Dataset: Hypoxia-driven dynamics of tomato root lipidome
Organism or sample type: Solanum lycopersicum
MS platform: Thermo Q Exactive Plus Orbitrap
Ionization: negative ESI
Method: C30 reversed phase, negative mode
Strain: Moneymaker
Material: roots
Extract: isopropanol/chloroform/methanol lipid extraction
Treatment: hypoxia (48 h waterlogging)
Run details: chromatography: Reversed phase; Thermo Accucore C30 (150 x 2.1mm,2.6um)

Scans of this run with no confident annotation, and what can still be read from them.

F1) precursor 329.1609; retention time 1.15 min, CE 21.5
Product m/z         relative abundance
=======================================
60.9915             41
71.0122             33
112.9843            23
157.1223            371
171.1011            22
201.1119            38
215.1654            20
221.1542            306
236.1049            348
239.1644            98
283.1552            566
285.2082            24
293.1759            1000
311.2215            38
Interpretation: Best ion formula, uncertain: C16H25O7-. This scan alone may not settle the call.

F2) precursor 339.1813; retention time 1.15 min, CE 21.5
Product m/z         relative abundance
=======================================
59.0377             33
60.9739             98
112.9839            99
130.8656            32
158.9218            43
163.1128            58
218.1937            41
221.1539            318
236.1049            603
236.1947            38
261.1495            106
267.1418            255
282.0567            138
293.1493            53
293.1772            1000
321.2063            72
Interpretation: Composition C18H27O6-; not identified further.

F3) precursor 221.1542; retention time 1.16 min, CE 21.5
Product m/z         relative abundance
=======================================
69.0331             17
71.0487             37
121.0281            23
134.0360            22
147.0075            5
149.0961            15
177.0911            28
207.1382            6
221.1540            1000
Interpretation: Best ion formula, uncertain: C14H21O2-. This scan alone may not settle the call. The spectrum may be mixed.

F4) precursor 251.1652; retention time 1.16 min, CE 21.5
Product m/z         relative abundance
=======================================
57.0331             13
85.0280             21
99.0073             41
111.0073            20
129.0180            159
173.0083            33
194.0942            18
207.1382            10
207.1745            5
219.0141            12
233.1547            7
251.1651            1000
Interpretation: Best ion formula, uncertain: C15H23O3-. The spectrum may be mixed.

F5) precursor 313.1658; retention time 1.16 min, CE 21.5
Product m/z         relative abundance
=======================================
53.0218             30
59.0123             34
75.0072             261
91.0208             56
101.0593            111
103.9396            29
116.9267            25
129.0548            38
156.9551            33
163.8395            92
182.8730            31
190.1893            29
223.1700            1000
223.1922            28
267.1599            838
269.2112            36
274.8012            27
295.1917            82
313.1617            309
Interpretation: Best ion formula, uncertain: C16H25O6-.
Annotated peaks: 223.1700 C14H23O2- (loss of C2H2O4); 267.1599 C15H23O4- (loss of CH2O2)

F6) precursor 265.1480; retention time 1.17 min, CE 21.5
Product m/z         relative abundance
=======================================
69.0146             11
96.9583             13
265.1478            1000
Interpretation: Composition C12H25O4S-; not identified further. This scan alone may not settle the call.

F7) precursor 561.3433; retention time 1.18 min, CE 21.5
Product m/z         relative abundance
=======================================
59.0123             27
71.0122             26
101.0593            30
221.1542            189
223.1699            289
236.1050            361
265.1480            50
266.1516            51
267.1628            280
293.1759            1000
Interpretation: Best ion formula, uncertain: C32H49O8-.
Annotated peaks: 221.1542 C14H21O2-; 223.1699 C14H23O2-; 236.1050 C13H16O4-•; 293.1759 C17H25O4-

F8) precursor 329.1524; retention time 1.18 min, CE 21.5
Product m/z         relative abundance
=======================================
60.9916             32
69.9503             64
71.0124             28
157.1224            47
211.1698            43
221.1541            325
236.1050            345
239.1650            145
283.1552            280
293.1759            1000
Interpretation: C17H26ClO4-; most likely C17H26O4 as [M+Cl]-. No structure assigned. The spectrum may be mixed.
Annotated peaks: 157.1224 C9H17O2-; 211.1698 C13H23O2-; 221.1541 C14H21O2-; 239.1650 C14H23O3- (loss of C3H3ClO); 293.1759 C17H25O4- (loss of HCl)

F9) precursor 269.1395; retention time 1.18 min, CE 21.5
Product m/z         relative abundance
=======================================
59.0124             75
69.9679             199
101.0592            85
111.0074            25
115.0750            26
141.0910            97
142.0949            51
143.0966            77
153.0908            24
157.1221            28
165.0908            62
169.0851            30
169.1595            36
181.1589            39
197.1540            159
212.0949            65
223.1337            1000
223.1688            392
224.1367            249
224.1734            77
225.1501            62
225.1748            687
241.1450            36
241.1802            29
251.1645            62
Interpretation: Composition C14H21O5-; not identified further.

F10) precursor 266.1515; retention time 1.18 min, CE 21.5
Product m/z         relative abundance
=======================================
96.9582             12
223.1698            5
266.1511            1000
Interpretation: Composition C12H25O4S-; not identified further. What was isolated is the M+1 isotope of that ion.

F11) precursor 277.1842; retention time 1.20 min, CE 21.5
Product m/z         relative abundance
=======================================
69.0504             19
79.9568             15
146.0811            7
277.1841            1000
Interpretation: Best ion formula, uncertain: C14H29O3S-. This scan alone may not settle the call.

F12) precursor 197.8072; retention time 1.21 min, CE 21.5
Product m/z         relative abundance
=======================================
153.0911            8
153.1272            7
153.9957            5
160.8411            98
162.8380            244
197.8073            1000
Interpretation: Reads as inorganic or metal-containing ion. This scan alone may not settle the call.

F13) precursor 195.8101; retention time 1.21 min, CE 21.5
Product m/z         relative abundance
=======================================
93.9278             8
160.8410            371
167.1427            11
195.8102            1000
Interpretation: Reads as inorganic or metal-containing ion.

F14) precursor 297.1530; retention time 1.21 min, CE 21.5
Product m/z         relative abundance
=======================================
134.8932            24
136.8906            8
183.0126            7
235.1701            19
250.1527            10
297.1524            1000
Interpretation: Best ion formula, uncertain: C16H25O3S-.

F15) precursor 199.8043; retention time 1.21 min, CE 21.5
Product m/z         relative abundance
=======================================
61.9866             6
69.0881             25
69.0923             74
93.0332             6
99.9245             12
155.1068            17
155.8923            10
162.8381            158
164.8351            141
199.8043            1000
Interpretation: Reads as inorganic or metal-containing ion. This scan alone may not settle the call.

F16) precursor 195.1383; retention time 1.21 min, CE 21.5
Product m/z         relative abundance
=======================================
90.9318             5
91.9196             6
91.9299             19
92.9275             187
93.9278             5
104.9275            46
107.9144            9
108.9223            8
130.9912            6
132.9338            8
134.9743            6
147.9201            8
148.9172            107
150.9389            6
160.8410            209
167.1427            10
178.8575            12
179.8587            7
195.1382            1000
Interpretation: Reads as inorganic or metal-containing ion. The spectrum may be mixed.
